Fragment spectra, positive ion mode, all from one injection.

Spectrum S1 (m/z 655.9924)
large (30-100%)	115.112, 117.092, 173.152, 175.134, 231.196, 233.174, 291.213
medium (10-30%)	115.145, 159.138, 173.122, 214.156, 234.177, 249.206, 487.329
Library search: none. Formula: undetermined. Retention 541 s.

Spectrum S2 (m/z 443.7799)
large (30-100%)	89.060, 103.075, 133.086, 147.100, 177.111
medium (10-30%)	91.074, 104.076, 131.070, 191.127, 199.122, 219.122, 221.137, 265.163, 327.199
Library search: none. Formula: undetermined. Small ions: 91.074 C4H11O2+, 89.060 C4H9O2+. Often a marker: 89.060 (polyethylene glycol unit); isomers are possible. Retention 211 s.

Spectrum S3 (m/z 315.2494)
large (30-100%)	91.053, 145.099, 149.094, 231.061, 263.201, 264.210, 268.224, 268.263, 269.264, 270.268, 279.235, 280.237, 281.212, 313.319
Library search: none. Formula: undetermined. Retention 317 s.

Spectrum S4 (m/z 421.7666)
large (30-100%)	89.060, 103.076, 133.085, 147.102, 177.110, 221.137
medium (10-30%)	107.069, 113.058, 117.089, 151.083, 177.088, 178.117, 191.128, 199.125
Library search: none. Formula: undetermined. Small ions: 107.069 C4H11O3+, 89.060 C4H9O2+. Often a marker: 89.060 (polyethylene glycol unit); isomers are possible. Retention 209 s.

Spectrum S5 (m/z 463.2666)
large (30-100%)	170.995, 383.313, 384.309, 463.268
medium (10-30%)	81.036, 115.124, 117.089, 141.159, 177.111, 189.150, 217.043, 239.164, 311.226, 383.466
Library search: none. Formula: undetermined. Neutral losses: SO3 to 383.313. Small ions: 115.124 C6H15N2+. Retention 465 s.

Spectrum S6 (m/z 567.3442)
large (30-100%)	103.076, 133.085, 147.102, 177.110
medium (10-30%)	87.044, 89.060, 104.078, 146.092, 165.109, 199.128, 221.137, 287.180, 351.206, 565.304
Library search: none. Formula: undetermined. Small ions: 89.060 C4H9O2+, 87.044 C4H7O2+. Often a marker: 89.060 (polyethylene glycol unit); isomers are possible. Retention 225 s.

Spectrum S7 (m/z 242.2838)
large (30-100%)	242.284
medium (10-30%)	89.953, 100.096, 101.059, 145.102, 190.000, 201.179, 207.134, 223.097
Best ion formula, uncertain: C16H36N+. Retention 425 s.

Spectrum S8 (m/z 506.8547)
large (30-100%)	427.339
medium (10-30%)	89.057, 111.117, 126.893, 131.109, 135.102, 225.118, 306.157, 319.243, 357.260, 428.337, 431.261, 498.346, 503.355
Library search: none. Formula: undetermined. Small ions: 111.117 C8H15+. Retention 470 s.

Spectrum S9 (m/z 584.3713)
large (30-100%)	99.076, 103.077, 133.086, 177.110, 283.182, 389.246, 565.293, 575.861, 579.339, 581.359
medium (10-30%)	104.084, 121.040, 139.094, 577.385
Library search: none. Formula: undetermined. Small ions: 104.084 C3H10N3O+, 103.077 C5H11O2+. Retention 226 s.

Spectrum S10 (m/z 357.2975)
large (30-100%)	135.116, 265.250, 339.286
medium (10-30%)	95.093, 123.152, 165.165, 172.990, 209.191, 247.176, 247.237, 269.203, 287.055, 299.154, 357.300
Best ion formula, uncertain: C21H41O4+. Retention 437 s.

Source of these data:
Source: Homo sapiens
MS platform: maXis
Study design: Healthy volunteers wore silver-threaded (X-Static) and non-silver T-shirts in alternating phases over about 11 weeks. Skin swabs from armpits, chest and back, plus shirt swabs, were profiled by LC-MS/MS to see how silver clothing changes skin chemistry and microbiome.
Preparation in this study: Swabs extracted in 50:50 ethanol-water, dried and resuspended with internal standards; UPLC C18 reverse phase, Maxis Impact II QTOF, positive ESI, data-dependent MS/MS.
Clinical group: healthy
Time: Week 3
Method: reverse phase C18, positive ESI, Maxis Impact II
Material: skin swab, chest
Data set: Lululemon clothes study
